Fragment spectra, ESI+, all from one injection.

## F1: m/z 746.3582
strong (>30%): 217.1365 [C10H21N2OS+] 244.1665 [C11H22N3O3+] 746.3504 [precursor]
medium (5-30%): 129.0994 147.1114 167.0779 195.0785 218.1367 226.1555 [C11H20N3O2+] 227.1429 [C16H19O+] 245.1302 259.0758 265.1023 292.1292 328.1335 411.2024 475.2016 488.2880 503.1944 682.3598 683.3605 684.3683 [C34H50N7O8+]
Assignment: Ion C35H52N7O9S+, likely [M+H]+ of C35H51N7O9S; structure open. (p = 0.89). Retention 2.3 min.
Chance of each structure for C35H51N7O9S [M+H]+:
  CS(=O)CCC(NC(=O)C1CCC(=O)N1)C(=O)N1CCCC1C(=O)NC(Cc1ccccc1)C(=O)N1CCCC1C(=O)NC(CCCCN)C(=O)O (in silico): 0.22
  none of these: 0.78

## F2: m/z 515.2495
strong (>30%): 186.1234 [C8H16N3O2+] 302.1340
medium (5-30%): 70.0710 155.0819 [C7H11N2O2+] 157.0842 169.1020 [C13H13+] 187.0641 205.0886 214.1250 [C14H16NO+] 230.1225 [C8H16N5O3+] 244.1307 245.1447 251.1532 [C17H19N2+] 264.1355 300.1555 [C13H22N3O5+] 303.1360 304.1402
weak (<5%): 148.0548 212.0847 253.1877 [C9H25N4O4+] 304.9340 320.0997 [C12H18NO9+]
Assignment: Ion C21H35N6O9+, likely [M+H]+ of C21H34N6O9; structure open. Class: Carboxylic acids and derivatives. This scan alone may not settle the call. (p = 0.83). Retention 1.8 min.
Chance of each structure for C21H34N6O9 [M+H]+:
  CC(C)C(NC(=O)C(N)CC(N)=O)C(=O)N1CCCC1C(=O)NCC(=O)NC(CCC(=O)O)C(=O)O (in silico): 0.17
  none of these: 0.83

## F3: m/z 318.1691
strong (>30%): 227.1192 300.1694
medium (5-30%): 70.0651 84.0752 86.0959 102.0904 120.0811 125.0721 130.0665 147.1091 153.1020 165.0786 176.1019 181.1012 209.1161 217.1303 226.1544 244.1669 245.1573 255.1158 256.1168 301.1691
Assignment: Ion formula probably C18H24NO4+. This scan alone may not settle the call. Much of the strong signal is not assigned to this ion. Retention 2.2 min.

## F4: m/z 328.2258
strong (>30%): 215.1389 [C10H19N2O3+]
medium (5-30%): 70.0633 [C4H8N+] 86.0901 169.1316 [C9H17N2O+] 216.1434 229.1571
weak (<5%): 172.0486 208.1009
Assignment: Tentatively CCC(C)C(NC(=O)C1CCCN1C(=O)C(N)C(C)C)C(=O)O or a related isomer (C16H29N3O4, [M+H]+). (p = 0.52). Retention 2.3 min.
Chance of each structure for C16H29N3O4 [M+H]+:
  Ile-Pro-Val, CCC(C)C(N)C(=O)N1CCCC1C(=O)NC(C(=O)O)C(C)C: 0.29
  Leu-Pro-Val, CC(C)CC(N)C(=O)N1CCCC1C(=O)NC(C(=O)O)C(C)C: 0.10
  CCC(C)C(NC(=O)C1CCCN1C(=O)C(N)C(C)C)C(=O)O: 0.03
  none of these: 0.58

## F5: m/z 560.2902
strong (>30%): 203.1032 [C8H15N2O4+] 217.1205 231.0994 245.1131 [C10H17N2O5+]
medium (5-30%): 147.1065 169.0952 197.1342 [C15H17+] 213.1089 [C6H17N2O6+] 218.1294 [C12H16N3O+] 227.0909 227.1678 229.1454 232.1003 241.0885 269.0997 271.1320 281.1196 330.1828 363.0285 413.2286 423.7286 527.2324
Assignment: Ion C24H42N5O10+, likely [M+H]+ of C24H41N5O10; structure open. Class: Polypeptides. This scan alone may not settle the call. (p = 0.92). Retention 2.2 min.
Chance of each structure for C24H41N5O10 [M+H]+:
  CCC(C)C(NC(=O)C(CCC(=O)O)NC(=O)C(N)C(C)O)C(=O)N1CCCC1C(=O)NC(C(=O)O)C(C)O (in silico): 0.11
  CC(C)CC(NC(=O)C(CCC(=O)O)NC(=O)C(N)C(C)O)C(=O)N1CCCC1C(=O)NC(C(=O)O)C(C)O (in silico): 0.07
  none of these: 0.82

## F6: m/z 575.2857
strong (>30%): 217.1339 [C13H17N2O+] 226.1216 [C15H16NO+] 234.1090 [C8H16N3O5+] 245.1284 [C14H17N2O2+] 331.1642 428.2158
medium (5-30%): 70.0654 [C4H8N+] 120.0805 [C8H10N+] 195.1131 [C10H15N2O2+] 198.1241 [C9H16N3O2+] 216.0986 [C8H14N3O4+] 218.1338 246.1373 [C12H16N5O+] 314.1501 [C17H20N3O3+] 323.1729 332.1672 362.1324 429.2187 486.2702 [C25H36N5O5+] 558.2521 [C27H36N5O8+] 559.2548 [C26H35N6O8+] 575.2823 [precursor]
Assignment: Ion formula probably C27H39N6O8+. This scan alone may not settle the call. (p = 0.65). Retention 2.4 min.
Chance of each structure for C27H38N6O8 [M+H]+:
  NC(=O)CCC(NC(=O)C1CCCN1C(=O)C1CCCN1C(=O)C(N)Cc1ccccc1)C(=O)NC(CO)C(=O)O: 0.41
  none of these: 0.59

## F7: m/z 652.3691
strong (>30%): 217.1165 314.1713
medium (5-30%): 181.0966 [C9H13N2O2+] 208.1089 [C10H14N3O2+] 211.1437 [C11H19N2O2+] 276.1699 315.1740 321.1925 322.1779 339.2009 340.2020 419.2389 436.2553 634.3552 [C30H48N7O8+] 635.3733
weak (<5%): 209.0963 [C15H13O+] 296.1643 427.2480 652.3706 [precursor]
Assignment: Ion C30H50N7O9+, likely [M+H]+ of C30H49N7O9; structure open. (p = 0.89). Retention 2.1 min.
Chance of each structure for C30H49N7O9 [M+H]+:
  CC(C)CC(NC(=O)C1CCCN1C(=O)C(N)CCC(N)=O)C(=O)N1CCCC1C(=O)N1CCCC1C(=O)NC(C(=O)O)C(C)O (in silico): 0.13
  none of these: 0.87

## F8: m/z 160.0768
strong (>30%): 160.0760 [precursor]
medium (5-30%): 116.0488 [C8H6N+] 117.0555 118.0624 145.0533
weak (<5%): 77.0388 [C6H5+] 91.0505 95.0505 [C6H7O+] 99.0208 104.0429 105.0451 106.0746 115.0537 [C9H7+] 120.0429 [C7H6NO+] 130.0729 132.0585 146.0529 158.0604
Assignment: Ion C10H10NO+, likely [M+H]+ of C10H9NO; structure open. (p = 0.89). Retention 2.1 min.
Chance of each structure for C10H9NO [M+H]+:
  Hydroxymethylquinoline, Cc1cc(O)c2ccccc2n1: 0.39
  1-methyl-2-quinolinone, Cn1c(=O)ccc2ccccc21: 0.05
  1-(7H-cyclopenta[b]pyridin-5-yl)ethanone, CC(=O)C1=CCc2ncccc21: 0.03
  none of these: 0.53

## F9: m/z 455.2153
strong (>30%): 215.1405
medium (5-30%): 70.0633 [C4H8N+] 126.0448 143.0867 [C11H11+] 164.0620 169.1297 185.1595 195.0811 [C14H11O+] 211.1452 [C11H19N2O2+] 216.1498 [C13H18N3+] 244.1645 [C11H22N3O3+] 245.1185 [C15H17O3+] 283.0893
weak (<5%): 133.1111 152.0520 184.1115 [C13H14N+] 217.1308 226.1312 229.1606 [C16H21O+] 292.1104 348.1251 379.1946
Assignment: Ion C20H31N4O8+, likely [M+H]+ of C20H30N4O8; structure open. This scan alone may not settle the call. (p = 0.86). Retention 2.0 min.
Chance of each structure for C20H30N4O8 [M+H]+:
  CC(C)C(NC(=O)C1CCCN1C(=O)C(CCC(=O)O)NC(=O)C1CCC(=O)N1)C(=O)O (in silico): 0.13
  none of these: 0.87

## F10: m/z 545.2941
strong (>30%): 215.1395 [C10H19N2O3+] 230.1151
medium (5-30%): 102.0499 119.0809 [C4H11N2O2+] 120.0845 153.1007 167.0843 [C13H11+] 182.1020 195.0749 199.1198 [C8H15N4O2+] 224.1039 [C10H14N3O3+] 227.1005 231.1175 252.0831 258.0996 261.1223 285.1541 296.1254 316.1846 331.1608 332.1555 [C12H22N5O6+] 466.2319 [C21H32N5O7+]
Assignment: Ion C23H41N6O9+, likely [M+H]+ of C23H40N6O9; structure open. This scan alone may not settle the call. (p = 0.85). Retention 1.9 min.
Chance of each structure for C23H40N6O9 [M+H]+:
  CC(C)C(NC(=O)C1CCCN1C(=O)C(NC(=O)C(CCC(N)=O)NC(=O)C(N)C(C)O)C(C)O)C(=O)O (in silico): 0.15
  none of these: 0.85

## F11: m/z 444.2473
strong (>30%): 147.0750 213.0912 [C14H13O2+] 227.1036 [C10H15N2O4+] 230.1124 [C9H16N3O4+] 231.1017 [C14H15O3+] 244.1283 [C10H18N3O4+]
medium (5-30%): 70.0655 [C4H8N+] 72.0859 100.0761 [C5H10NO+] 110.0697 [C5H8N3+] 139.0440 171.0748 185.1680 207.0827 [C15H11O+] 214.1125 235.1231 [C16H15N2+] 251.1524 253.1316 277.1257 [C12H21O7+] 313.1575 [C18H21N2O3+] 370.1304 440.1937
Assignment: Ion C19H34N5O7+, likely [M+H]+ of C19H33N5O7; structure open. This scan alone may not settle the call. (p = 0.84). Retention 1.9 min.
Chance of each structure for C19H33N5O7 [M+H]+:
  CC(C)C(NC(=O)C1CCCN1C(=O)C(NC(=O)C(N)CCC(N)=O)C(C)O)C(=O)O (in silico): 0.11
  none of these: 0.89

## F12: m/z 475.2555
strong (>30%): 136.0751 [C8H10NO+] 197.1326 [C15H17+] 233.1285 [C13H17N2O2+] 261.1225 [C14H17N2O3+]
medium (5-30%): 116.0729 147.0406 [C4H7N2O4+] 154.0474 169.1333 [C9H17N2O+] 185.0558 [C7H9N2O4+] 185.1599 198.1337 229.1547 [C11H21N2O3+] 234.1325 247.1089 262.1231 263.1400 279.1293 [C9H19N4O6+] 298.2042 360.1918 [C19H26N3O4+] 361.1894 376.1923 378.1950
Assignment: Ion C24H35N4O6+, likely [M+H]+ of C24H34N4O6; structure open. This scan alone may not settle the call. (p = 0.88). Retention 2.3 min.
Chance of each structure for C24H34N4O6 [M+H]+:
  CC(C)C(N)C(=O)N1CCCC1C(=O)NC(Cc1ccc(O)cc1)C(=O)N1CCCC1C(=O)O (in silico): 0.15
  none of these: 0.85

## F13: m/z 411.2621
strong (>30%): 213.1231 [C10H17N2O3+]
medium (5-30%): 70.0571 72.0818 [C4H10N+] 116.0692 171.1482 [C9H19N2O+] 197.1255 [C5H17N4O4+] 214.1259
weak (<5%): 120.0846 187.1203 205.0977 [C11H13N2O2+] 215.1349 226.1603 [C16H20N+] 227.1007 [C10H15N2O4+] 251.1531 258.1510 277.1583 288.0445 308.1703
Assignment: Tentatively CC(C)C(N)C(=O)NC(C(=O)N1CCCC1C(=O)N1CCCC1C(=O)O)C(C)C or a related isomer (C20H34N4O5, [M+H]+). This scan alone may not settle the call. (p = 0.63). Retention 2.0 min.
Chance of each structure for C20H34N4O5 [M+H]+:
  CC(C)C(N)C(=O)NC(C(=O)N1CCCC1C(=O)N1CCCC1C(=O)O)C(C)C: 0.63
  none of these: 0.37

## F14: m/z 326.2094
strong (>30%): 213.1241 [C10H17N2O3+]
medium (5-30%): 70.0643 [C4H8N+] 84.0443 [C4H6NO+] 116.0710 [C5H10NO2+] 146.0295 172.0414 183.1478 [C10H19N2O+] 190.0368 211.1481 214.1242 [C14H16NO+] 215.1291 224.0534 226.1220 [C15H16NO+] 229.1570
Assignment: Ion formula probably C16H28N3O4+. (p = 0.65). Retention 2.0 min.
Chance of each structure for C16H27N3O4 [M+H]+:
  Ile-Pro-Pro, CCC(C)C(N)C(=O)N1CCCC1C(=O)N1CCCC1C(=O)O: 0.31
  Leu-Pro-Pro, CC(C)CC(N)C(=O)N1CCCC1C(=O)N1CCCC1C(=O)O: 0.26
  none of these: 0.43

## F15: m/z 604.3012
strong (>30%): 169.1353 [C9H17N2O+] 197.1285 [C10H17N2O2+] 227.1040 233.1316 [C18H17+] 261.1243 326.1740 360.1919 489.2324 [C24H33N4O7+]
medium (5-30%): 136.0739 170.1349 201.1274 [C14H17O+] 229.1198 234.1342 245.1177 [C15H17O3+] 262.1295 327.1764 342.1812 361.1885 441.2364 461.2378 [C23H33N4O6+] 490.2326 604.3030 [precursor]
Assignment: [M+H]+ of C29H41N5O9; probably beta-casochemotide-1, CC(C)C(NC(=O)C1CCCN1C(=O)C(N)Cc1ccc(O)cc1)C(=O)NC(CCC(=O)O)C(=O)N1CCCC1C(=O)O or a near isomer. (p = 0.73). Retention 2.3 min.
Chance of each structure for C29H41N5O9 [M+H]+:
  beta-casochemotide-1, CC(C)C(NC(=O)C1CCCN1C(=O)C(N)Cc1ccc(O)cc1)C(=O)NC(CCC(=O)O)C(=O)N1CCCC1C(=O)O: 0.73
  none of these: 0.27

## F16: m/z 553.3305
strong (>30%): 86.0970 [C5H12N+] 183.1499 [C10H19N2O+] 211.1438 [C11H19N2O2+] 212.1066 [C14H14NO+] 229.1533 [C11H21N2O3+] 230.1154 244.1296 [C10H18N3O4+] 245.1204
medium (5-30%): 120.0800 [C8H10N+] 197.1293 [C10H17N2O2+] 200.1346 213.1105 227.1029 233.1290 [C13H17N2O2+] 239.1478 267.1362 309.1531 325.1920 326.1798 440.2483 [C20H34N5O6+] 441.2516 [C24H33N4O4+] 449.9435
Assignment: Ion formula probably C26H45N6O7+. (p = 0.73). Retention 2.4 min.

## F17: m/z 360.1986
strong (>30%): 229.1558 [C11H21N2O3+]
medium (5-30%): 70.0642 [C4H8N+] 104.0527 [C4H10NS+] 181.0963 [C9H13N2O2+] 183.1478 [C10H19N2O+] 230.1595
weak (<5%): 201.1039 [C9H17N2OS+]
Assignment: Ion C16H30N3O4S+, likely [M+H]+ of C16H29N3O4S; structure open. This scan alone may not settle the call. (p = 0.75). Retention 2.4 min.
Chance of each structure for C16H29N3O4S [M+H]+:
  Met-Pro-Leu, CSCCC(N)C(=O)N1CCCC1C(=O)NC(CC(C)C)C(=O)O: 0.14
  Met-Pro-Ile, CCC(C)C(NC(=O)C1CCCN1C(=O)C(N)CCSC)C(=O)O: 0.12
  none of these: 0.74

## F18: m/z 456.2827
strong (>30%): 197.1306 198.1249 [C9H16N3O2+] 226.1216 [C15H16NO+] 242.1511 243.1380 [C16H19O2+] 244.1321 [C15H18NO2+] 340.1876 [C16H26N3O5+] 357.2141 [C16H29N4O5+]
medium (5-30%): 70.0674 86.0948 [C5H12N+] 98.0591 [C5H8NO+] 115.0890 169.1343 [C9H17N2O+] 181.0947 183.1503 [C10H19N2O+] 227.1180 [C14H15N2O+] 245.1333 260.1568 263.1444 307.1790 358.2259 360.1942 [C19H26N3O4+]
Assignment: Ion C21H38N5O6+, likely [M+H]+ of C21H37N5O6; structure open. This scan alone may not settle the call. (p = 0.76). Retention 2.4 min.
Chance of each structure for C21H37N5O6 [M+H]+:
  CC(C)CC(NC(=O)C(CCC(N)=O)NC(=O)C1CCCN1C(=O)C(N)C(C)C)C(=O)O (in silico): 0.11
  CCC(C)C(NC(=O)C(CCC(N)=O)NC(=O)C1CCCN1C(=O)C(N)C(C)C)C(=O)O (in silico): 0.04
  none of these: 0.85

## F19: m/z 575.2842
strong (>30%): 217.1284 [C8H17N4O3+] 226.1194 [C10H16N3O3+] 245.1312 331.1635 428.2130
medium (5-30%): 120.0800 [C8H10N+] 126.0591 155.0765 198.1081 [C5H16N3O5+] 213.1201 [C5H17N4O5+] 216.0975 [C8H14N3O4+] 218.1406 234.1019 [C15H12N3+] 244.1218 [C12H14N5O+] 246.1250 278.1669 [C18H20N3+] 323.1674 332.1703 369.1505 429.2117 449.1999 [C21H29N4O7+] 510.0313
Assignment: Tentatively NC(=O)CCC(NC(=O)C1CCCN1C(=O)C1CCCN1C(=O)C(N)Cc1ccccc1)C(=O)NC(CO)C(=O)O or a related isomer (C27H38N6O8, [M+H]+). This scan alone may not settle the call. (p = 0.68). Retention 2.0 min.
Chance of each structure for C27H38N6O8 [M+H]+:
  NC(=O)CCC(NC(=O)C1CCCN1C(=O)C1CCCN1C(=O)C(N)Cc1ccccc1)C(=O)NC(CO)C(=O)O: 0.68
  none of these: 0.32

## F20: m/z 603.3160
strong (>30%): 244.1305
medium (5-30%): 130.0551 136.0761 [C8H10NO+] 147.0758 [C5H11N2O3+] 169.1362 197.1287 [C10H17N2O2+] 201.1281 [C14H17O+] 227.1030 229.1226 [C15H17O2+] 233.1305 245.1283 [C14H17N2O2+] 261.1243 360.1984 407.1917 504.2432 [C24H34N5O7+] 603.3181 [precursor]
Assignment: [M+H]+ of C29H42N6O8; probably CC(C)C(N)C(=O)N1CCCC1C(=O)NC(Cc1ccc(O)cc1)C(=O)N1CCCC1C(=O)NC(CCC(N)=O)C(=O)O or a near isomer. (p = 0.75). Retention 2.1 min.
Chance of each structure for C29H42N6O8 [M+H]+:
  CC(C)C(N)C(=O)N1CCCC1C(=O)NC(Cc1ccc(O)cc1)C(=O)N1CCCC1C(=O)NC(CCC(N)=O)C(=O)O: 0.75
  none of these: 0.25

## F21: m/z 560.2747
strong (>30%): 169.0958 245.1142
medium (5-30%): 70.0637 [C4H8N+] 141.1030 [C7H13N2O+] 217.1333 [C13H17N2O+] 246.1164 298.1501 316.1671 392.1776
weak (<5%): 120.0796 [C8H10N+] 170.1002
Assignment: [M+H]+ of C27H37N5O8; probably CC(N)C(=O)N1CCCC1C(=O)NC(Cc1ccccc1)C(=O)N1CCCC1C(=O)NC(CCC(=O)O)C(=O)O or a near isomer. Class: Polypeptides. (p = 0.76). Retention 2.4 min.
Chance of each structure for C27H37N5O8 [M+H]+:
  CC(N)C(=O)N1CCCC1C(=O)NC(Cc1ccccc1)C(=O)N1CCCC1C(=O)NC(CCC(=O)O)C(=O)O: 0.76
  none of these: 0.24

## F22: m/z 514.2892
strong (>30%): 229.1527 [C11H21N2O3+] 284.1234 415.2160 [C18H31N4O7+]
medium (5-30%): 70.0709 102.0563 [C4H8NO2+] 116.0607 136.0764 [C8H10NO+] 155.0789 159.0731 169.1357 177.0709 [C14H9+] 183.1454 187.0705 [C7H11N2O4+] 197.1314 [C15H17+] 207.1198 243.1331 [C11H19N2O4+] 261.1441 [C11H21N2O5+] 285.1330 [C14H21O6+] 303.1441 [C14H23O7+] 355.1974 356.1991 383.1725
Assignment: Ion C23H40N5O8+, likely [M+H]+ of C23H39N5O8; structure open. This scan alone may not settle the call. (p = 0.90). Retention 2.4 min.

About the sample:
Sample origin: Pseudomonas aeruginosa
Mass spectrometer: microTOF LC
Study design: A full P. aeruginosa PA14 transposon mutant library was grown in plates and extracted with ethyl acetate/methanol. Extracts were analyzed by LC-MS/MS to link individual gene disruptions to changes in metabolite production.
Extract: ethyl acetate/methanol
Strain: PA14
Genotype: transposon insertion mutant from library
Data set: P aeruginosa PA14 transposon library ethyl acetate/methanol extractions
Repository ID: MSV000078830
